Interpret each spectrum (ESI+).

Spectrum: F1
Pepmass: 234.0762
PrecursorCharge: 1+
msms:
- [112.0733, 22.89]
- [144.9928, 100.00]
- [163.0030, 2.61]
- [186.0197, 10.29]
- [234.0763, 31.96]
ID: [M+Na]+ of C7H17NO4S; best candidate, uncertain: C[N+](C)(CCO)CCCS(=O)(=O)[O-]. Likely class: Organic sulfonic acids and derivatives. Estimated probability 0.53. It comes off at 1299 s. Energy setting: 35.
Ranked candidates for C7H17NO4S [M+Na]+: C[N+](C)(CCO)CCCS(=O)(=O)[O-] (0.53); something else (0.47)
Peak assignments: 112.0733 C4H11NNaO+ loss of C3H6O3S; 144.9928 C3H6NaO3S+ loss of C4H11NO; 234.0763 C7H17NNaO4S+ precursor

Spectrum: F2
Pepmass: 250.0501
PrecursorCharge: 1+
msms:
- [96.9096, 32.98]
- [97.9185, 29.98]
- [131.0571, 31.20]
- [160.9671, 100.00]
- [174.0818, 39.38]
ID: Likely inorganic or metal-containing ion. Estimated probability 0.65. It comes off at 1306 s. Energy setting: 35.

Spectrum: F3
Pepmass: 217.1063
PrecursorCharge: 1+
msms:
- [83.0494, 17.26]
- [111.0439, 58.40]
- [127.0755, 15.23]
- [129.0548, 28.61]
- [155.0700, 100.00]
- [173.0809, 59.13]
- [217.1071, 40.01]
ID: [M+H]+ of C10H16O5; a weak lead is Lactone G (AA-DEG), O=C1CCCCC(=O)OCCOCCO1 or something close to it. Estimated probability 0.61. It comes off at 1293 s. Energy setting: 35.
Ranked candidates for C10H16O5 [M+H]+: Lactone G (AA-DEG), O=C1CCCCC(=O)OCCOCCO1 (0.31); something else (0.69)
Peak assignments: 83.0494 C5H7O+ loss of C5H10O4; 111.0439 C6H7O2+ loss of C4H10O3; 127.0755 C7H11O2+ loss of C3H6O3; 129.0548 C6H9O3+ loss of C4H8O2; 155.0700 C8H11O3+ loss of C2H6O2; 173.0809 C8H13O4+ loss of C2H4O; 217.1071 C10H17O5+ precursor

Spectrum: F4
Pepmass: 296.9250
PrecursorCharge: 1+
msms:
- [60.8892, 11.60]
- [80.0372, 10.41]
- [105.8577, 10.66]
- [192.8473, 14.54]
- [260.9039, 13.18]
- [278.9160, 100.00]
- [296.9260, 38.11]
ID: Precursor loses H2O to 278.9160, 2 H2O to 260.9039. It comes off at 1270 s. Energy setting: 35.

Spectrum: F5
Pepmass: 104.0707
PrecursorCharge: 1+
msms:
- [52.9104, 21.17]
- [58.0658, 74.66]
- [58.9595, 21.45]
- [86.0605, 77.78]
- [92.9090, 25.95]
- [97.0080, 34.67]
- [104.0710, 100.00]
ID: Best ion formula, uncertain: C4H10NO2+. Estimated probability 0.66. It comes off at 1292 s. Energy setting: 35.
Ranked candidates for C4H9NO2 [M+H]+: 1-amino-1-hydroxybutan-2-one, CCC(=O)C(N)O (0.11); something else (0.89)
Peak assignments: 58.0658 C3H8N+ loss of CH2O2; 86.0605 C4H8NO+ loss of H2O; 104.0710 C4H10NO2+ precursor

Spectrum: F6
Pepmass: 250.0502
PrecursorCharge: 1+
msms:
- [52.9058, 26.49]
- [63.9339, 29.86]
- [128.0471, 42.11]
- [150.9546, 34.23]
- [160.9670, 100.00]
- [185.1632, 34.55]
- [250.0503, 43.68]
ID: Likely inorganic or metal-containing ion. Estimated probability 0.65. It comes off at 1283 s. Energy setting: 35.

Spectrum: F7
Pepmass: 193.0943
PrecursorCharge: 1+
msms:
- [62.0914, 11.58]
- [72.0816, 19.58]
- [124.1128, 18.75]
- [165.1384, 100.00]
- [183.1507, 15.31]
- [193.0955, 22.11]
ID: Composition C8H14N2NaO2+; not identified further. This ion alone may not settle the call. Some main peaks are unassigned, so the spectrum may be mixed. It comes off at 1277 s. Energy setting: 35.

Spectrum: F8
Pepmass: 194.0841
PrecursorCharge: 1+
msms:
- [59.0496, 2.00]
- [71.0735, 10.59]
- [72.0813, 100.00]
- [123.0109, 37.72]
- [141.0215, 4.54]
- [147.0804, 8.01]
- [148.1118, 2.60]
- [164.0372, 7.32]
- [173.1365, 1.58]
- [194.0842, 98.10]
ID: Best ion formula, uncertain: C7H16NO3S+. Estimated probability 0.77. It comes off at 1299 s. Energy setting: 35.
Peak assignments: 72.0813 C4H10N+ loss of C3H6O3S; 123.0109 C3H7O3S+ loss of C4H9N; 164.0372 C5H10NO3S+ loss of C2H6; 194.0842 C7H16NO3S+ precursor

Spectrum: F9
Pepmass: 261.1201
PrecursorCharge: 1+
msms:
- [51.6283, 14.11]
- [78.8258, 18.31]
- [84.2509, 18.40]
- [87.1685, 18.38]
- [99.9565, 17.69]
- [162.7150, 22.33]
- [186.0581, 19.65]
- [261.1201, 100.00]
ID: Composition C12H18N2NaO3+; not identified further. This ion alone may not settle the call. Some main peaks are unassigned, so the spectrum may be mixed. It comes off at 1289 s. Energy setting: 35.

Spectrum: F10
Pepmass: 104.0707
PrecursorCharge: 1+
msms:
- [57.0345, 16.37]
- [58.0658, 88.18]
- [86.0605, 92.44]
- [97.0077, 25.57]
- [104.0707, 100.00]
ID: [M+H]+ of C4H9NO2; a weak lead is 3-aminoisobutanoic acid, CC(CN)C(=O)O or something close to it. Estimated probability 0.57. It comes off at 1315 s. Energy setting: 35.
Ranked candidates for C4H9NO2 [M+H]+: 3-aminoisobutanoic acid, CC(CN)C(=O)O (0.49); something else (0.51)
Peak assignments: 58.0658 C3H8N+ loss of CH2O2; 86.0605 C4H8NO+ loss of H2O; 104.0707 C4H10NO2+ precursor

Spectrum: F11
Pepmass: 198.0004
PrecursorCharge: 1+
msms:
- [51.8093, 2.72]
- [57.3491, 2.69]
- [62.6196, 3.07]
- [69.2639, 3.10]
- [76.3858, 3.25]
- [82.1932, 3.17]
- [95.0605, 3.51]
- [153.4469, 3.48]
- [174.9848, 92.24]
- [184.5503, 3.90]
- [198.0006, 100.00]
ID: Likely inorganic or metal-containing ion. This scan alone may not settle the call. Estimated probability 0.78. It comes off at 1289 s. Energy setting: 35.

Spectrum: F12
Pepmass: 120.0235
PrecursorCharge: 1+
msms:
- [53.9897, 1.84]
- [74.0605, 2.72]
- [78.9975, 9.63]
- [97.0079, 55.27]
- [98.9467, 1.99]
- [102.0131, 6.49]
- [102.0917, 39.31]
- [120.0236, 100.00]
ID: Precursor loses H2O to 102.0131. It comes off at 1283 s. Energy setting: 35.

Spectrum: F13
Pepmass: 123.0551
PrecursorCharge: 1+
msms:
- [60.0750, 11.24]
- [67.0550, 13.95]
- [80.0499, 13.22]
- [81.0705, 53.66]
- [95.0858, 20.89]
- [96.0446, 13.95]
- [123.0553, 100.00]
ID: Composition C6H7N2O+; not identified further. The spectrum may be mixed. It comes off at 1279 s. Energy setting: 35.

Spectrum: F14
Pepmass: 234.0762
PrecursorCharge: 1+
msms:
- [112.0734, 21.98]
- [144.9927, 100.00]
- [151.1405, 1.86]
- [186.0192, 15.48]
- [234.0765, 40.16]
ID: [M+Na]+ of C7H17NO4S; best candidate, uncertain: C[N+](C)(CCO)CCCS(=O)(=O)[O-]. Likely class: Organic sulfonic acids and derivatives. Estimated probability 0.53. It comes off at 1276 s. Energy setting: 35.
Ranked candidates for C7H17NO4S [M+Na]+: C[N+](C)(CCO)CCCS(=O)(=O)[O-] (0.53); something else (0.47)
Peak assignments: 112.0734 C4H11NNaO+ loss of C3H6O3S; 144.9927 C3H6NaO3S+ loss of C4H11NO; 234.0765 C7H17NNaO4S+ precursor

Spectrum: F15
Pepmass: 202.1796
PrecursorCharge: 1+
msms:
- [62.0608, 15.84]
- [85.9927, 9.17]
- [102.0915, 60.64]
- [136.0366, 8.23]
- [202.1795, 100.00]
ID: [M+H]+ of C11H23NO2, probably 4-Hydroxy-1-(2-hydroxyethyl)-2,2,6,6-tetramethylpiperidine, CC1(C)CC(O)CC(C)(C)N1CCO. Estimated probability 0.77. It comes off at 1296 s. Energy setting: 35.
Ranked candidates for C11H23NO2 [M+H]+: 4-Hydroxy-1-(2-hydroxyethyl)-2,2,6,6-tetramethylpiperidine, CC1(C)CC(O)CC(C)(C)N1CCO (0.77); 1-(methoxymethyl)-2,2,6,6-tetramethylpiperidin-4-ol, COCN1C(C)(C)CC(O)CC1(C)C (0.03); something else (0.20)
Peak assignments: 62.0608 C2H8NO+ loss of C9H16O; 102.0915 C5H12NO+ loss of C6H12O; 202.1795 C11H24NO2+ precursor

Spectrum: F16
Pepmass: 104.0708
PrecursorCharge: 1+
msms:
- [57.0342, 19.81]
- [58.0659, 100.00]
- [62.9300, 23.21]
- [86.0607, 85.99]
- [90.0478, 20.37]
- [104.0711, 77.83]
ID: [M+H]+ of C4H9NO2; a weak lead is 3-aminoisobutanoic acid, CC(CN)C(=O)O or something close to it. Estimated probability 0.56. It comes off at 1270 s. Energy setting: 35.
Ranked candidates for C4H9NO2 [M+H]+: 3-aminoisobutanoic acid, CC(CN)C(=O)O (0.48); something else (0.52)
Peak assignments: 57.0342 C3H5O+ loss of CH5NO; 58.0659 C3H8N+ loss of CH2O2; 86.0607 C4H8NO+ loss of H2O; 104.0711 C4H10NO2+ precursor

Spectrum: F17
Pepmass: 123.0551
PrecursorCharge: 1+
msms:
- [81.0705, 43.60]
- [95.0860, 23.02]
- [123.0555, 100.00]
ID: Composition C6H7N2O+; not identified further. This scan alone may not settle the call. The spectrum may be mixed. It comes off at 1302 s. Energy setting: 35.

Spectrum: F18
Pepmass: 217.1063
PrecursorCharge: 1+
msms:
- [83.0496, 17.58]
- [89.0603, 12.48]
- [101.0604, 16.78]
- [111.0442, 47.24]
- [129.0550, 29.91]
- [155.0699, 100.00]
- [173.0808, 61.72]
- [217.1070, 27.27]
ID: [M+H]+ of C10H16O5; a weak lead is Lactone G (AA-DEG), O=C1CCCCC(=O)OCCOCCO1 or something close to it. Estimated probability 0.62. It comes off at 1316 s. Energy setting: 35.
Ranked candidates for C10H16O5 [M+H]+: Lactone G (AA-DEG), O=C1CCCCC(=O)OCCOCCO1 (0.31); something else (0.69)
Peak assignments: 83.0496 C5H7O+ loss of C5H10O4; 89.0603 C4H9O2+ loss of C6H8O3; 101.0604 C5H9O2+ loss of C5H8O3; 111.0442 C6H7O2+ loss of C4H10O3; 129.0550 C6H9O3+ loss of C4H8O2; 155.0699 C8H11O3+ loss of C2H6O2; 173.0808 C8H13O4+ loss of C2H4O; 217.1070 C10H17O5+ precursor

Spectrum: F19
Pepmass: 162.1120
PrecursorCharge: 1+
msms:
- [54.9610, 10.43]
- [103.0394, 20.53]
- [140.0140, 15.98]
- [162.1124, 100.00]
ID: Composition C7H16NO3+; not identified further. It comes off at 1305 s. Energy setting: 35.

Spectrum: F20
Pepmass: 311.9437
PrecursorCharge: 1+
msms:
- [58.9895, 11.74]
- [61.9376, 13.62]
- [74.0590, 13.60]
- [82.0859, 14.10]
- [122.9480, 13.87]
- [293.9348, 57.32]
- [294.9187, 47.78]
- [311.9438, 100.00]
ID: Likely inorganic or metal-containing ion. Estimated probability 0.65. It comes off at 1296 s. Energy setting: 35.

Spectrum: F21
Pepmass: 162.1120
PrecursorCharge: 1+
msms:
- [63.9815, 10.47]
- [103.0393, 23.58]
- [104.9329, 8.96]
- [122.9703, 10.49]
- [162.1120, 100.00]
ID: Composition C7H16NO3+; not identified further. It comes off at 1276 s. Energy setting: 35.

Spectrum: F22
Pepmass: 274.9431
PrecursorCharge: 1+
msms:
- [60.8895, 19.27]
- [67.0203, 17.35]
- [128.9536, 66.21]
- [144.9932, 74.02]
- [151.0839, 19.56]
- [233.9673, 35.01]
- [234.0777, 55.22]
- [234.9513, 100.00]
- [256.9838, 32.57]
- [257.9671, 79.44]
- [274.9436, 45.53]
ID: Likely inorganic or metal-containing ion. Estimated probability 0.80. It comes off at 1273 s. Energy setting: 35.

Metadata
Species: Mus musculus
Mass spectrometer: Thermo Q Exactive Orbitrap
Study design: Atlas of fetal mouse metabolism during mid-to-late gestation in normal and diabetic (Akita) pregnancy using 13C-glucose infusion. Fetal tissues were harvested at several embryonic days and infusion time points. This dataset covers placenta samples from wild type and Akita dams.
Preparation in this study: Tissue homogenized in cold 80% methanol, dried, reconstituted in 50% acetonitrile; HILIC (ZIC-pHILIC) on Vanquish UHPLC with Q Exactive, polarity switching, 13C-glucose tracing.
Genotype: Akita (diabetic dam)
Material: placenta
Method: HILIC, polarity switching, 13C-glucose tracing
This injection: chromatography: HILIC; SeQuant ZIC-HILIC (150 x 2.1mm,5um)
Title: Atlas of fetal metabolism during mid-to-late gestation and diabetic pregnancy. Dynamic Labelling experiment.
